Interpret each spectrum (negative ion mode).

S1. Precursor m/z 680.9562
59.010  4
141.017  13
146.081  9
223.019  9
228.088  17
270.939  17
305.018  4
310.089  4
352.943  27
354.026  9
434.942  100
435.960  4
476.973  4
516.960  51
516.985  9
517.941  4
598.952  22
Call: Likely inorganic or metal-containing ion. Elutes at 5.5 min.

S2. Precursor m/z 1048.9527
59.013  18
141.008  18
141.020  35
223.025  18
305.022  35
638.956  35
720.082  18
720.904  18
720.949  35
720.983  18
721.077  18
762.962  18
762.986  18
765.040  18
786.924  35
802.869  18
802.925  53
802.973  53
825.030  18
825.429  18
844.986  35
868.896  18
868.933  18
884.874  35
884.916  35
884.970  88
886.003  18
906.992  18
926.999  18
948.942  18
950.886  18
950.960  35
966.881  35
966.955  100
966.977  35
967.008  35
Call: Fragments with one fitting formula: 141.020 C6H5O4-, 59.013 C2H3O2-. Elutes at 5.5 min.

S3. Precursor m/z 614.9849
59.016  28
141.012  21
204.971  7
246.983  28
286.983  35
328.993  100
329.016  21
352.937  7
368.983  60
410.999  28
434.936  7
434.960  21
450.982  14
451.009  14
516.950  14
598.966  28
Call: Likely inorganic or metal-containing ion. This scan alone may not settle the call. Elutes at 5.5 min.

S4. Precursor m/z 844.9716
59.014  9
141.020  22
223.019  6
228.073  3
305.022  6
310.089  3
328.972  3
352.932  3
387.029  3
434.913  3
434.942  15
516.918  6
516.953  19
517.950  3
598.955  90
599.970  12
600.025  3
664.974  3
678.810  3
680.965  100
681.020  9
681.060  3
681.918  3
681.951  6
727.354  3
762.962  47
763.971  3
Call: Reads as salt cluster ion (C18H30O22PNa6K2-). Elutes at 5.5 min.

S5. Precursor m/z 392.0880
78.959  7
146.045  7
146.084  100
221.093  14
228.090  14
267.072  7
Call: Formula candidates: C13H19N3O9P- (100% of fragment height). Elutes at 5.5 min.

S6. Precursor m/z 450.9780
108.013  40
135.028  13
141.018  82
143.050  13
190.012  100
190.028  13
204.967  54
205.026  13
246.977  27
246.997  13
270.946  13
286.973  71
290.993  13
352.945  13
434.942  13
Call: Likely inorganic or metal-containing ion. This scan alone may not settle the call. Elutes at 5.5 min.

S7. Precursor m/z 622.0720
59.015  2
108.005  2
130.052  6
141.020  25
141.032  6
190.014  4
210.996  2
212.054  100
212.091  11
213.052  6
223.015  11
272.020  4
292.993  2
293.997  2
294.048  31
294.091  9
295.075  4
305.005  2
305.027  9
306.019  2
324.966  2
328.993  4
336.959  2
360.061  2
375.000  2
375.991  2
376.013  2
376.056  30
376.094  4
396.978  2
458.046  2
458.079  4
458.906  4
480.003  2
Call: Fragments with one fitting formula: 141.020 C6H5O4-. Formula candidates: C17H26N3O18P2- (100% of fragment height). Elutes at 5.5 min.

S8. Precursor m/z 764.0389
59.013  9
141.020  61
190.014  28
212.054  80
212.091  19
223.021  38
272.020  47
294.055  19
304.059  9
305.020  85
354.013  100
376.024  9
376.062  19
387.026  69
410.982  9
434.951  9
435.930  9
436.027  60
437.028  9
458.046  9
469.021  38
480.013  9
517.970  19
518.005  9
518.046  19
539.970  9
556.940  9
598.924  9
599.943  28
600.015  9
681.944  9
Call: Fragments with one fitting formula: 141.020 C6H5O4-, 59.013 C2H3O2-. The spectrum may be mixed. Elutes at 5.5 min.

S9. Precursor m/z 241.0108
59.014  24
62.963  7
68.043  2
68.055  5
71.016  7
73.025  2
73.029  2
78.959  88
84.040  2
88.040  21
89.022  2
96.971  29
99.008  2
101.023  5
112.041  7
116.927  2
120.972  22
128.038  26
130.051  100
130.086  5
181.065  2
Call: Precursor loses C6H10O5 to 78.959. Fragments with one fitting formula: 59.014 C2H3O2-. Elutes at 5.5 min.

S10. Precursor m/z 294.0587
59.013  4
78.962  4
128.033  8 C3H5F3NO-
130.051  100 C5H8NO3-
130.091  5
138.983  4
211.002  7
211.999  4
Call: Likely formula C9H11NO3 ([M+CF3COO]-, ion C11H11F3NO5-). Another ion of the same compound would help confirm this. Elutes at 5.5 min.

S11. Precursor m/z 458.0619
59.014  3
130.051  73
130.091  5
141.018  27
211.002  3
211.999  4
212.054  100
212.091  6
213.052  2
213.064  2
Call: Fragments with one fitting formula: 130.051 C5H8NO3-. Formula candidates: C21H17NO9P- (97% of fragment height). Elutes at 5.5 min.

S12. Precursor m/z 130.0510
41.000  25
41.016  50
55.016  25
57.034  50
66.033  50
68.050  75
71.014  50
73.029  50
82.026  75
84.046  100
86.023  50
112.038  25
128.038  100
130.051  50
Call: The ion is C5H8NO3-. Elutes at 5.5 min.

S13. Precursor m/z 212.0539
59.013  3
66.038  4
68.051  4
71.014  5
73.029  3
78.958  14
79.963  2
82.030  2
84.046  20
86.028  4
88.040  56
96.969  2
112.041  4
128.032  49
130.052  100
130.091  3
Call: Fragments with one fitting formula: 88.040 C3H6NO2-, 84.046 C4H6NO-, 71.014 C3H3O2-. Elutes at 5.5 min.

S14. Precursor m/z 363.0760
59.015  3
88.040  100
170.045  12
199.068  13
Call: Fragments with one fitting formula: 88.040 C3H6NO2-. Formula candidates: C16H16N2O6P- (91% of fragment height). Elutes at 5.5 min.

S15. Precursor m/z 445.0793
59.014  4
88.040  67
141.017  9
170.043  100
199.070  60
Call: Fragments with one fitting formula: 88.040 C3H6NO2-. Formula candidates: C12H22N4O10PS- (100% of fragment height). Elutes at 5.5 min.

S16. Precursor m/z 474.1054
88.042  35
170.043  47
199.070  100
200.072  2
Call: Fragments with one fitting formula: 88.042 C3H6NO2-. Formula candidates: C22H20NO11- (96% of fragment height). Top candidate: [M-H]- of C22H21NO11. Elutes at 5.5 min.

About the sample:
Sample origin: Homo sapiens
Instrument: ABI Sciex 6600 TripleTOF
Study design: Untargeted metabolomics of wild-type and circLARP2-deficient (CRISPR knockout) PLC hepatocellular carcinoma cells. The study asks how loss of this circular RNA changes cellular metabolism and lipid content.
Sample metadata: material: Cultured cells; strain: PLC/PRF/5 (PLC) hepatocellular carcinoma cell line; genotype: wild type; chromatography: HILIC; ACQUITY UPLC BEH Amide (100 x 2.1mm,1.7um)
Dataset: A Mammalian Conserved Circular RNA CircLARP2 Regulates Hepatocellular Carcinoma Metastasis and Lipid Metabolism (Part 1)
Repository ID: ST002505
